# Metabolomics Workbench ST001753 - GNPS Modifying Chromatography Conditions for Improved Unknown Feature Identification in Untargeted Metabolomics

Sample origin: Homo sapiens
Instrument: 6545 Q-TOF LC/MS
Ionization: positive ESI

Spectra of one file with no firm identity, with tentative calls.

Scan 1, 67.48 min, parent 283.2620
41.038 / 3 (C3H5+) | 43.055 / 26 (C3H7+) | 55.054 / 4 (C4H7+) | 56.049 / 3 | 57.070 / 33 (C4H9+) | 58.066 / 3 | 69.069 / 3 (C5H9+) | 71.086 / 11 (C5H11+) | 73.046 / 2 | 81.070 / 4 (C6H9+) | 83.085 / 8 (C6H11+) | 85.101 / 5 (C6H13+) | 91.054 / 2 (C7H7+) | 93.070 / 4 (C7H9+) | 95.087 / 6 | 97.103 / 3 | 104.109 / 2 | 109.099 / 3 | 111.116 / 3 | 125.096 / 2 (C8H13O+) | 131.086 / 2 | 133.063 / 3 | 133.979 / 3 | 135.116 / 4 (C10H15+) | 165.069 / 2 | 183.171 / 2 | 209.104 / 2 | 212.054 / 2 | 225.076 / 3 | 226.075 / 2 | 239.195 / 2 | 241.094 / 11 | 242.089 / 2 | 255.107 / 3 | 256.115 / 2 | 283.262 / 100 (C18H35O2+ (precursor)).
Call: Ion formula probably C18H35O2+.

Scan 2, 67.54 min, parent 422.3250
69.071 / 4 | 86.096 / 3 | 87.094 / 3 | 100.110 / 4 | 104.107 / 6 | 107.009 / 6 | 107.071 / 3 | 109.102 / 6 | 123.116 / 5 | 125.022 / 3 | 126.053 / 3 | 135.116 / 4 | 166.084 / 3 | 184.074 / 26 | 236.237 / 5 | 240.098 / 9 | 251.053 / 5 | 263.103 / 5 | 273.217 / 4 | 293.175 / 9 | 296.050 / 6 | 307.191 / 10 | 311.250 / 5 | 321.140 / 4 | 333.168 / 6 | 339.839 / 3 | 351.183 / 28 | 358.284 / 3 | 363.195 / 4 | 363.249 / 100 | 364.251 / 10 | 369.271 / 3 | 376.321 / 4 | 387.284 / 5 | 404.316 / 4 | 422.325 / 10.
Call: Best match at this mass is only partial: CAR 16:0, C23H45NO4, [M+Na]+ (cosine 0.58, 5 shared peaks). No formula scored well. Low-mass fragments fit 104.107 C5H14NO+.

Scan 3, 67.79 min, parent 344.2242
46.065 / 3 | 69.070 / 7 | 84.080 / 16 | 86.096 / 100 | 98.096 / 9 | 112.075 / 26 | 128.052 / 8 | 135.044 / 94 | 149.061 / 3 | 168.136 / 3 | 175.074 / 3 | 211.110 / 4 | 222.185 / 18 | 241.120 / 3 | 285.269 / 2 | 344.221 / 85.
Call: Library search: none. Candidate ion formulas, none certain: C18H34NO3S+ 0.71. Top candidate: [M+H]+ of C18H33NO3S. Under C18H34NO3S+: assigned ions: 222.185 C14H24NO+, 135.044 C8H7O2+, 128.052 C6H10NS+, 112.075 C6H10NO+, 98.096 C6H12N+, 86.096 C5H12N+, 84.080 C5H10N+, 69.070 C5H9+.

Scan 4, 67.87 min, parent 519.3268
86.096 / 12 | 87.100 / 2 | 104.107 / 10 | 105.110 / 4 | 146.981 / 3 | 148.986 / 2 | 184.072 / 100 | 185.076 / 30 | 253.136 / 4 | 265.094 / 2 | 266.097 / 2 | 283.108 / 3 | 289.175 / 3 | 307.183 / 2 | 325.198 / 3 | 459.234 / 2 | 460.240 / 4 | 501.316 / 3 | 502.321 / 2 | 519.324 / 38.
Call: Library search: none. No formula scored well. Low-mass fragments fit 104.107 C5H14NO+, 86.096 C5H12N+.

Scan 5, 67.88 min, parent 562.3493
55.056 / 2 | 74.098 / 3 | 86.097 / 17 (C5H12N+) | 104.107 / 100 (C5H14NO+) | 105.112 / 6 | 146.982 / 3 | 148.003 / 2 | 184.072 / 6 | 252.046 / 3 | 316.266 / 2 | 357.142 / 2 | 503.274 / 93 (C23H45NaO8P+) | 504.279 / 5 | 510.319 / 2 | 562.345 / 65 (C26H54NNaO8P+ (precursor)).
Call: Tentatively the lipid LPC 18:0;O (C26H54NO8P, [M+Na]+).

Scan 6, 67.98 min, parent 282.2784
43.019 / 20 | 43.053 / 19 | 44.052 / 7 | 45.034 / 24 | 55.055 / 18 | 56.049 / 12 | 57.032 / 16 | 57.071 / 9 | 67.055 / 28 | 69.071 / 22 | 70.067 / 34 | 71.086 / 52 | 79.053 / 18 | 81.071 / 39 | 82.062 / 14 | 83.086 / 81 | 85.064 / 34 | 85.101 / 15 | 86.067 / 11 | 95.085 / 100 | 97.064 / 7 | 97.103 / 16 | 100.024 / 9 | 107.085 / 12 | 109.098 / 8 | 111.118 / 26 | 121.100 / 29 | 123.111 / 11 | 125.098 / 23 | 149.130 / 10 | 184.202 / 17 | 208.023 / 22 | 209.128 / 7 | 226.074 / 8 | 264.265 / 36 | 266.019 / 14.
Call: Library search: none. No formula scored well. Low-mass fragments fit 95.085 C7H11+, 85.101 C6H13+, 83.086 C6H11+.

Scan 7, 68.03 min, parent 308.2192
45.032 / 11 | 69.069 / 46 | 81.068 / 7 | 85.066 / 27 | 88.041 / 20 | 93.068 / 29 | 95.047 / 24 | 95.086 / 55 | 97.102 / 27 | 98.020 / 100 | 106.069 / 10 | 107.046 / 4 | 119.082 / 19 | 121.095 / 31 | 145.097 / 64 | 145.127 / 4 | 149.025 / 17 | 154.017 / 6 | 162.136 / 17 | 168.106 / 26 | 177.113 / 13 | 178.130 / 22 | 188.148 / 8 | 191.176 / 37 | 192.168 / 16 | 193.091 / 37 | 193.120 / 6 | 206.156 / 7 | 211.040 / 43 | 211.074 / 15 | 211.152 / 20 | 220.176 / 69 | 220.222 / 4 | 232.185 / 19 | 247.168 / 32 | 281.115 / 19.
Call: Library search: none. No formula scored well. Low-mass fragments fit 145.097 C6H13N2O2+, 95.086 C7H11+, 69.069 C5H9+.

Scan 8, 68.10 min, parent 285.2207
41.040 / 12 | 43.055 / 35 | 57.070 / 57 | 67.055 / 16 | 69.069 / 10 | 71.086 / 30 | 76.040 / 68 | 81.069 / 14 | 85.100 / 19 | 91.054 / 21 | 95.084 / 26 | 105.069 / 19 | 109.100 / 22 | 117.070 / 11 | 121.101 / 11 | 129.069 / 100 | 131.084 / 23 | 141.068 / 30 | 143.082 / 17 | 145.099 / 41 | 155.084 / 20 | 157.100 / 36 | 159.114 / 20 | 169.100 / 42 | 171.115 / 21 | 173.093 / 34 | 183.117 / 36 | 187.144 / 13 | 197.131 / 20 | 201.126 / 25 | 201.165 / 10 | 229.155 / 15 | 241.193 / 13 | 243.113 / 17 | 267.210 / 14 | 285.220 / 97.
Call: Ion formula probably C20H29O+. A better scan would help confirm this.

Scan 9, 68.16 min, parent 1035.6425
104.107 / 8 (C5H14NO+) | 184.071 / 6 | 500.312 / 2 (C26H47NO6P+) | 518.322 / 35 (C26H49NO7P+) | 519.326 / 2 | 532.333 / 1 | 540.306 / 3 | 541.304 / 1 | 621.421 / 2 | 1035.639 / 100 (C52H97N2O14P2+ (precursor)).
Call: Ion formula probably C52H97N2O14P2+. Class: Glycerophospholipids.

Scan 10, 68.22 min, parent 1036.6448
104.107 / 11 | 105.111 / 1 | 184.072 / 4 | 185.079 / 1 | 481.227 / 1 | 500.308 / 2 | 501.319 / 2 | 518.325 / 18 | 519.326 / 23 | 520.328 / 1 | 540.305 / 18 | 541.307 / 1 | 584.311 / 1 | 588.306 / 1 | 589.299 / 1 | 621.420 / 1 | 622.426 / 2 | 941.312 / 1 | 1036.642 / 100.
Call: Ion formula probably C52H97N2O14P2+. What was isolated is the M+1 isotope of that ion.

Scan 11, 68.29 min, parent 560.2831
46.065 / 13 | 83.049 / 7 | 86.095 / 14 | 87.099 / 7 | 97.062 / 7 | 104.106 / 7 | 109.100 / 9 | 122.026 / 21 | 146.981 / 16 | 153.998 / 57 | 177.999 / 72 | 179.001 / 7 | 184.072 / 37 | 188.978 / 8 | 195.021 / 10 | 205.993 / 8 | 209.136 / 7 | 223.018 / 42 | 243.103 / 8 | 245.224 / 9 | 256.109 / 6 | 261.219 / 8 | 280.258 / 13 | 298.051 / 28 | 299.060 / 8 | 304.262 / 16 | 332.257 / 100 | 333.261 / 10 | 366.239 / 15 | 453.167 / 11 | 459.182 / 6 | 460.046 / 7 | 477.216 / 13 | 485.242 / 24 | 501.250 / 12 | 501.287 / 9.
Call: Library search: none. No formula scored well. Low-mass fragments fit 83.049 C5H7O+, 46.065 C2H8N+.

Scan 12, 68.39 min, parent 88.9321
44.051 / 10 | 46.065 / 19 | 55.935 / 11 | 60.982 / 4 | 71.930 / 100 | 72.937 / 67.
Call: Reads as inorganic or metal-containing ion.

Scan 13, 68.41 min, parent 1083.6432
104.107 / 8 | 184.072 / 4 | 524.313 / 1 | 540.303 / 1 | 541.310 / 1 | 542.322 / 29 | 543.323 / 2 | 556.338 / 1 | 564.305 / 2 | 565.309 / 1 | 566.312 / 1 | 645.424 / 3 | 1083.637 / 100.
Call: Ion formula probably C56H97N2O14P2+.

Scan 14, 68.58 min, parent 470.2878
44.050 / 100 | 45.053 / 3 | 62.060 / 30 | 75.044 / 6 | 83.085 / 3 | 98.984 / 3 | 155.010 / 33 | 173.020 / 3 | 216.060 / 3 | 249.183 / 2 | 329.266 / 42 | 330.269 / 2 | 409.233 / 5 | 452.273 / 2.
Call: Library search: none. No formula scored well. Low-mass fragments fit 75.044 C3H7O2+, 62.060 C2H8NO+.

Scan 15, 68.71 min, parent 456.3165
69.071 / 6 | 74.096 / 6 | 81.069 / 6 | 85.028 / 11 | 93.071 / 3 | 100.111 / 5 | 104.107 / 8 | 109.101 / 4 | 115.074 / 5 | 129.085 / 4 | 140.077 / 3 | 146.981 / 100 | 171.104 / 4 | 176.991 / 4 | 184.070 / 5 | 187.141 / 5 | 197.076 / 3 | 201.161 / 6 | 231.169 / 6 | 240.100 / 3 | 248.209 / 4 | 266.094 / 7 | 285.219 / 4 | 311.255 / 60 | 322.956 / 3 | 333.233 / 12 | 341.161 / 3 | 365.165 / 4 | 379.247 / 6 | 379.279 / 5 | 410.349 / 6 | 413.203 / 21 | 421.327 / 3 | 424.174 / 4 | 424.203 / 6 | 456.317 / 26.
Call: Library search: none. No formula scored well. Low-mass fragments fit 104.107 C5H14NO+, 85.028 C4H5O2+, 81.069 C6H9+, 74.096 C4H12N+.

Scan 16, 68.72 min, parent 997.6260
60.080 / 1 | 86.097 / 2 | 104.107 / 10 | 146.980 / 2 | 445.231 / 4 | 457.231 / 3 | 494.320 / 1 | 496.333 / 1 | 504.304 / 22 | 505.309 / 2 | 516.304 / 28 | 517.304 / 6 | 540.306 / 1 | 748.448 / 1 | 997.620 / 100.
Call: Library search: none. No formula scored well. Low-mass fragments fit 104.107 C5H14NO+, 86.097 C5H12N+. Possible markers: 104.107 (choline).
